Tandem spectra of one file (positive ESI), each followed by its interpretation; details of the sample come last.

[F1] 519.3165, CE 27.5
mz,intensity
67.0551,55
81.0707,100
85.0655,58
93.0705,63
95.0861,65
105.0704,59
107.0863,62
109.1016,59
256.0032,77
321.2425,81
Fragments with one fitting formula: 109.1016 C8H13+, 105.0704 C8H9+, 95.0861 C7H11+, 93.0705 C7H9+.

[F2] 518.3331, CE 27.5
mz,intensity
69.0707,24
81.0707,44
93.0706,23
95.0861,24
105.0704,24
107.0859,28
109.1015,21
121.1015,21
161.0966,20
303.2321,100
Fragments with one fitting formula: 121.1015 C9H13+, 109.1015 C8H13+, 107.0859 C8H11+, 105.0704 C8H9+, 95.0861 C7H11+.

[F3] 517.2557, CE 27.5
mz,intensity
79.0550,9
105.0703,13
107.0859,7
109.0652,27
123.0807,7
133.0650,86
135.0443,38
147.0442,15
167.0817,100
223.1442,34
Fragments with one fitting formula: 167.0817 C8H11N2O2+, 123.0807 C8H11O+, 109.0652 C7H9O+, 107.0859 C8H11+, 105.0703 C8H9+.

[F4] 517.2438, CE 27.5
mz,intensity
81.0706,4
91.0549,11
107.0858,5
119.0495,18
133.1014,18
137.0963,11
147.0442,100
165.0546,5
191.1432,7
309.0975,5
Ion C28H37O9+, likely [M+H]+ of C28H36O9; structure open.
Fragment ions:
  m/z 309.0975 C15H17O7+
  m/z 191.1432 C13H19O+
  m/z 165.0546 C9H9O3+
  m/z 147.0442 C9H7O2+
  m/z 137.0963 C9H13O+
  m/z 133.1014 C10H13+
  m/z 119.0495 C8H7O+
  m/z 107.0858 C8H11+
  m/z 91.0549 C7H7+

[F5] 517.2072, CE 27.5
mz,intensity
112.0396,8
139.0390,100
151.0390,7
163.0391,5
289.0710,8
Ion C27H33O10+, likely [M+H]+ of C27H32O10; structure open. Likely class: Flavonoids.
Fragment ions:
  m/z 289.0710 C15H13O6+
  m/z 163.0391 C9H7O3+
  m/z 151.0390 C8H7O3+
  m/z 139.0390 C7H7O3+

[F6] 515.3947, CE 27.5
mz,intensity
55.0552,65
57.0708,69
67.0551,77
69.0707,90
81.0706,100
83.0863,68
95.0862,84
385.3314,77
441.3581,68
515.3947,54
Best ion formula, uncertain: C29H55O7+.
Fragment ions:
  m/z 515.3947 precursor
  m/z 441.3581 C26H49O5+ (C3H6O2 lost)
  m/z 385.3314 C23H45O4+
  m/z 95.0862 C7H11+
  m/z 83.0863 C6H11+
  m/z 81.0706 C6H9+
  m/z 69.0707 C5H9+
  m/z 67.0551 C5H7+
  m/z 57.0708 C4H9+
  m/z 55.0552 C4H7+

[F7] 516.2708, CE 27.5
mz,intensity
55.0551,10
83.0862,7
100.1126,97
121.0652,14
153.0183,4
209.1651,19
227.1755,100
Ranked ion formulas (unconfirmed): C27H38N3O7+ (75% of fragment height). Top candidate: [M+H]+ of C27H37N3O7. Under C27H38N3O7+: peaks explained: 227.1755 C12H23N2O2+, 209.1651 C12H21N2O+, 153.0183 C7H5O4+, 121.0652 C8H9O+, 100.1126 C6H14N+, 83.0862 C6H11+, 55.0551 C4H7+.

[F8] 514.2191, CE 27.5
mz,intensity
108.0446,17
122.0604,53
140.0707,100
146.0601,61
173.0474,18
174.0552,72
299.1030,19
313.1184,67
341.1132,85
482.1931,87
Best ion formula, uncertain: C26H32N3O8+.
Fragment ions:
  m/z 482.1931 C25H28N3O7+ (CH4O lost)
  m/z 341.1132 C18H17N2O5+
  m/z 313.1184 C17H17N2O4+
  m/z 299.1030 C16H15N2O4+
  m/z 174.0552 C10H8NO2+
  m/z 173.0474 C10H7NO2+•
  m/z 146.0601 C9H8NO+
  m/z 140.0707 C7H10NO2+
  m/z 122.0604 C7H8NO+
  m/z 108.0446 C6H6NO+

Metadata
Species named by the depositors: Calliandra haematocephala
Acquired on: Q Exactive
Project: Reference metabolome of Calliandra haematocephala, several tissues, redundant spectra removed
